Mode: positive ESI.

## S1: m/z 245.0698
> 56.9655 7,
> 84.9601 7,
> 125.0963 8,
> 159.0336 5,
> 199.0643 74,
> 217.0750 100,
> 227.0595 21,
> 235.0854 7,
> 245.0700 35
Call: Reads as metal adduct ion. Estimated probability 0.85. Observed at 60 s.

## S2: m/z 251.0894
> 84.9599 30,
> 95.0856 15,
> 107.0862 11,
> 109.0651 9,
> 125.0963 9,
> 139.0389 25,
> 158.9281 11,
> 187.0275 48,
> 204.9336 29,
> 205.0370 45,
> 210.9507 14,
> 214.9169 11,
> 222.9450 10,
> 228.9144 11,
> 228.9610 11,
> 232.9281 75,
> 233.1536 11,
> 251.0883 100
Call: Ion formula probably C11H16NaO5+. Another ion of the same compound would help confirm this. Observed at 61 s.

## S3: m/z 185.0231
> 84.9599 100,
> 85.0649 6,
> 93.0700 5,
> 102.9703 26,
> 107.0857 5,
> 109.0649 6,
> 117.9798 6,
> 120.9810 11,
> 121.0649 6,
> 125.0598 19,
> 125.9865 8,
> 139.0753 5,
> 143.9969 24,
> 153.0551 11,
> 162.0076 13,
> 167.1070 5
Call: Reads as calcium adduct ion (CaC5H9N2O3+). This scan alone may not settle the call. Estimated probability 0.91. Observed at 63 s.

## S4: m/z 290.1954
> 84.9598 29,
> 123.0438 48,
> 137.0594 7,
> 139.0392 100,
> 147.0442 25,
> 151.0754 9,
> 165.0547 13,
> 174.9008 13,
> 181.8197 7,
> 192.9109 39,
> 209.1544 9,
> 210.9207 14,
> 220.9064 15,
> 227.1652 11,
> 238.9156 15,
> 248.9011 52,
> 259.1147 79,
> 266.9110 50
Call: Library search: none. No formula scored well. Observed at 64 s.

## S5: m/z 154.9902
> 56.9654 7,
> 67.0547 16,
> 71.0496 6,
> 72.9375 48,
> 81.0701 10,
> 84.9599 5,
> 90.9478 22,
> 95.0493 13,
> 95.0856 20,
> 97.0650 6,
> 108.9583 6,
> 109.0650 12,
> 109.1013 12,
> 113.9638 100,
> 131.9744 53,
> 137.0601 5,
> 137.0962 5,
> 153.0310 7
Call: Reads as iron adduct ion (FeC4H7N2O+). Estimated probability 0.96. Observed at 64 s.

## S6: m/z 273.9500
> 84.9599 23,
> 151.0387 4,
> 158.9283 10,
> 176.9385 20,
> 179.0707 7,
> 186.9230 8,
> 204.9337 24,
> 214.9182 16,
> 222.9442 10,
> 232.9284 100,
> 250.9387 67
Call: Reads as inorganic or metal-containing ion. Estimated probability 0.80. Observed at 65 s.

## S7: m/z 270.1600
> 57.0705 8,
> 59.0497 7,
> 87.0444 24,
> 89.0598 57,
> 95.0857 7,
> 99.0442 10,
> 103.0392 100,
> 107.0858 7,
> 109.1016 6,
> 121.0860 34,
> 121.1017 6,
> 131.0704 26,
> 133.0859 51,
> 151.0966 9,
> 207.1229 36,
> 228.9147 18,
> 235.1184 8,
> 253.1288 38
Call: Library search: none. No formula scored well. By mass alone: 121.1017 C9H13+, 109.1016 C8H13+, 107.0858 C8H11+, 95.0857 C7H11+, 59.0497 C3H7O+, 57.0705 C4H9+. Observed at 66 s.

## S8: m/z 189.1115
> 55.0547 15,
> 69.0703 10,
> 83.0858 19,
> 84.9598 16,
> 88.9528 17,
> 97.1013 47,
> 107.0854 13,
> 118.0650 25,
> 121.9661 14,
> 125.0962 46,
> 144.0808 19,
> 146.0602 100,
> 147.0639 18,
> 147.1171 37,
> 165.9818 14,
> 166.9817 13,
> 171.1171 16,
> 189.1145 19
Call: Likely formula C9H16O4 ([M+H]+, ion C9H17O4+). Much of the strong signal is not assigned to this ion. Observed at 66 s.

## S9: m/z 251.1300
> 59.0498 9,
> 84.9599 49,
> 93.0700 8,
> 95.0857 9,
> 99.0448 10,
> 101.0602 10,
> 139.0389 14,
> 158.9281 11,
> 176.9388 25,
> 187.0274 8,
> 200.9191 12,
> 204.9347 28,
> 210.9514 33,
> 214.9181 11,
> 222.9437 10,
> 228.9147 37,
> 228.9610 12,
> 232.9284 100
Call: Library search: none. No formula scored well. By mass alone: 101.0602 C5H9O2+, 99.0448 C5H7O2+, 95.0857 C7H11+, 93.0700 C7H9+, 59.0498 C3H7O+. Observed at 68 s.

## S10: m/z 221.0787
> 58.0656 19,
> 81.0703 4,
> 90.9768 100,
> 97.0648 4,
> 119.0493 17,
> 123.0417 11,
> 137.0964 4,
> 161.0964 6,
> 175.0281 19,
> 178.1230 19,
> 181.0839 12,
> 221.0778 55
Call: Ion formula probably C10H14NaO4+. Much of the strong signal is not assigned to this ion. Observed at 70 s.

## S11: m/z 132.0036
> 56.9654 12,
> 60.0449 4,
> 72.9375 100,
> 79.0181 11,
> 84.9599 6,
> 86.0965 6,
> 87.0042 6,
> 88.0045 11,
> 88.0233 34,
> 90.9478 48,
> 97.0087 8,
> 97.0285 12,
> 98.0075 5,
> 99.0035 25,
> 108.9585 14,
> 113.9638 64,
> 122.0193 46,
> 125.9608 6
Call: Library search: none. No formula scored well. Observed at 70 s.

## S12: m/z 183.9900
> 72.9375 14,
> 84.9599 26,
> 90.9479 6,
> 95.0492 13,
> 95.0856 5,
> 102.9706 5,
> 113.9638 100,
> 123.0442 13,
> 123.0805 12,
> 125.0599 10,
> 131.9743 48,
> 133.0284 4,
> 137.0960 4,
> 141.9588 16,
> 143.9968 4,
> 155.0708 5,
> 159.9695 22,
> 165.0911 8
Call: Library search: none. No formula scored well. Observed at 70 s.

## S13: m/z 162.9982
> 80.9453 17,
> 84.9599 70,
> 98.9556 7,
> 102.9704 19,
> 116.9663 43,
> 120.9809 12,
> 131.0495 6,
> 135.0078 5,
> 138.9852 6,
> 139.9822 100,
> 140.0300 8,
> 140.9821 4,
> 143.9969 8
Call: Reads as inorganic or metal-containing ion. This scan alone may not settle the call. Estimated probability 0.78. Observed at 71 s.

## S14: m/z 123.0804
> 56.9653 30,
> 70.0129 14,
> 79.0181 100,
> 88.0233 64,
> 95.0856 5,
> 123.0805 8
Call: Likely formula C8H10O ([M+H]+, ion C8H11O+). Much of the strong signal is not assigned to this ion. Observed at 73 s.

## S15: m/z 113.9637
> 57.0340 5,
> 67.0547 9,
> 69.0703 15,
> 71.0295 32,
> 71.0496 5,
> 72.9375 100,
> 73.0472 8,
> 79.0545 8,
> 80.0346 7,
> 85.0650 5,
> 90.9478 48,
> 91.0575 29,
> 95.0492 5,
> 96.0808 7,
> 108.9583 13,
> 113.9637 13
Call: Reads as iron adduct ion (FeC2H4NO+). Estimated probability 0.97. Observed at 73 s.

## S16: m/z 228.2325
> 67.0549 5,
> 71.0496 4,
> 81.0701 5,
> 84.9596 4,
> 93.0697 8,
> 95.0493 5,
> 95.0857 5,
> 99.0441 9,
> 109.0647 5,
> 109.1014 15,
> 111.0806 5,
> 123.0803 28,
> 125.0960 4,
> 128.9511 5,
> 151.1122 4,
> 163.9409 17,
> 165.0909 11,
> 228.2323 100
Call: Likely formula C14H26O ([M+NH4]+, ion C14H30NO+). Observed at 74 s.

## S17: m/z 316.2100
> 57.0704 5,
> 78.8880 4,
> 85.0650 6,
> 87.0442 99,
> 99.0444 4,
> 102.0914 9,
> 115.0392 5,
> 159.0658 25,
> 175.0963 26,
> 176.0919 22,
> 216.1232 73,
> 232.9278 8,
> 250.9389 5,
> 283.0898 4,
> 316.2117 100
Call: Likely formula C16H29NO5 ([M+H]+, ion C16H30NO5+). Estimated probability 0.90. Observed at 76 s.
Ranked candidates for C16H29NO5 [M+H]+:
COC(=O)CCC(=O)OCCN1C(C)(C)CC(O)CC1(C)C 0.49
C=C(CC(=O)OC)OOCCN1C(C)(C)CC(O)CC1(C)C 0.06
COC(=O)CCC(=O)OCCN1C(C)(C)CCC(O)C1(C)C 0.03
not listed 0.42
Fragment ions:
316.2117 precursor
216.1232 C10H18NO4+
176.0919 C7H14NO4+
175.0963 C8H15O4+
159.0658 C7H11O4+
115.0392 C5H7O3+
102.0914 C5H12NO+
99.0444 C5H7O2+
87.0442 C4H7O2+
85.0650 C5H9O+
57.0704 C4H9+

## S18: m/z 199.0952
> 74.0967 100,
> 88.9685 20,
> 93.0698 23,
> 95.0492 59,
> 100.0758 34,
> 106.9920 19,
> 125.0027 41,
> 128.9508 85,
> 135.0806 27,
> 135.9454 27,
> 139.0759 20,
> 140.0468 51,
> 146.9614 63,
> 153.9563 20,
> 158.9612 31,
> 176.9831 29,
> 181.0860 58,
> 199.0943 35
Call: Composition C10H15O4+; not identified further. This scan alone may not settle the call. Much of the strong signal is not assigned to this ion. Observed at 77 s.

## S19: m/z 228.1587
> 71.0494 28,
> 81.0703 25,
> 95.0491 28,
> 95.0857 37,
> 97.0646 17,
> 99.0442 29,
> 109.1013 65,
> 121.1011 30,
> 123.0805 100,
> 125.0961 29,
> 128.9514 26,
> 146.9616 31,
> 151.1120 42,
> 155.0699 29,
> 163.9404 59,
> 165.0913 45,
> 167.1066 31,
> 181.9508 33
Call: Likely formula C12H18O3 ([M+NH4]+, ion C12H22NO3+). Estimated probability 0.76. Observed at 77 s.
Fragment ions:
167.1066 C10H15O2+ (C2H7NO lost)
165.0913 C10H13O2+ (C2H9NO lost)
155.0699 C8H11O3+ (C4H11N lost)
151.1120 C10H15O+ (C2H7NO2 lost)
125.0961 C8H13O+
123.0805 C8H11O+
121.1011 C9H13+
109.1013 C8H13+
99.0442 C5H7O2+
97.0646 C6H9O+
95.0857 C7H11+
95.0491 C6H7O+
81.0703 C6H9+
71.0494 C4H7O+

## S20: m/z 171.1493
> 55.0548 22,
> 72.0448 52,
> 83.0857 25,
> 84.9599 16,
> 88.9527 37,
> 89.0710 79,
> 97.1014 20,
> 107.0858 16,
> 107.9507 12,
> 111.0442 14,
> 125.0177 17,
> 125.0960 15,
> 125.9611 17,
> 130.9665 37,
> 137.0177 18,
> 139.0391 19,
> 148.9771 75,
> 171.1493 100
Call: Ion formula probably C9H19N2O+. Observed at 79 s.

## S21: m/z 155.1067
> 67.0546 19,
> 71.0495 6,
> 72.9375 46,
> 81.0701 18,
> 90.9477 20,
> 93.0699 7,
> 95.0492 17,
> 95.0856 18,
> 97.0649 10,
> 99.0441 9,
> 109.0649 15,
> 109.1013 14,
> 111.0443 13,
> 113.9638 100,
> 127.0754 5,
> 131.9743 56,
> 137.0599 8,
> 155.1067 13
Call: Likely formula C9H14O2 ([M+H]+, ion C9H15O2+). Much of the strong signal is not assigned to this ion. Observed at 80 s.

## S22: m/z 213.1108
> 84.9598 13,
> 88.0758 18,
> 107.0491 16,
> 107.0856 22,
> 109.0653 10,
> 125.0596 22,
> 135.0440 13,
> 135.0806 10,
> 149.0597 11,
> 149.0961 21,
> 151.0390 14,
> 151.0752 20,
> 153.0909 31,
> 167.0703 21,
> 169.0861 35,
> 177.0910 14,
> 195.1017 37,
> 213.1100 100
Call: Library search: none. No formula scored well. Losses from the precursor: 2 H2O to 177.0910, C2H6O to 167.0703, C2H4O2 to 153.0909, CH2O2 + H2O to 149.0961. By mass alone: 135.0806 C9H11O+, 109.0653 C7H9O+, 107.0856 C8H11+, 88.0758 C4H10NO+. Observed at 80 s.

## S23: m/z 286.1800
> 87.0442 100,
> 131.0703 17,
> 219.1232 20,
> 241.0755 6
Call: Ion formula probably C18H24NO2+. Estimated probability 0.79. Observed at 80 s.
Fragment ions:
87.0442 C4H7O2+

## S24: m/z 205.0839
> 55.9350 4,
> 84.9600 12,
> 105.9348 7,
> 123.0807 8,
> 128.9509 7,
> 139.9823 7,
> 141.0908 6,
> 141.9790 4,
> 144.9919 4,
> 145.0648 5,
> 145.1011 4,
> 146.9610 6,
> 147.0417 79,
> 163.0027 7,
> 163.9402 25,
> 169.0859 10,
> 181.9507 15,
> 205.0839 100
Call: Ion formula probably C10H14NaO3+. Estimated probability 0.78. Observed at 80 s.
Fragment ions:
205.0839 precursor
169.0859 C9H13O3+ (CHNa lost)
147.0417 C7H8NaO2+ (C3H6O lost)
145.0648 C10H9O+ (H5NaO2 lost)
141.0908 C8H13O2+ (C2HNaO lost)
123.0807 C8H11O+ (C2H3NaO2 lost)

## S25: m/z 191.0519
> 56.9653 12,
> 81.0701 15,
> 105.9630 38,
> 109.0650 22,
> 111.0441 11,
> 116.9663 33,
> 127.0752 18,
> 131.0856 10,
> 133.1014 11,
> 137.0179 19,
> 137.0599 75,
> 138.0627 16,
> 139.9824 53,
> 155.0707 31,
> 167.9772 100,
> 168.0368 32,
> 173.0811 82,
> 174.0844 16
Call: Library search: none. No formula scored well. By mass alone: 131.0856 C10H11+. Observed at 82 s.

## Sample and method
Species: Homo sapiens
Acquired on: Q Exactive
Preparation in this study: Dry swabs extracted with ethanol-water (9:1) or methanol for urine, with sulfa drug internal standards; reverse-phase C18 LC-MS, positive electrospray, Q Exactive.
Clinical group: healthy
Extract: ethanol-water (9:1)
Method: C18 positive ESI, Q Exactive
Material: arm skin
Project: Amerindians UrbanizationGradient
Keywords: feces, urine, skin, urban
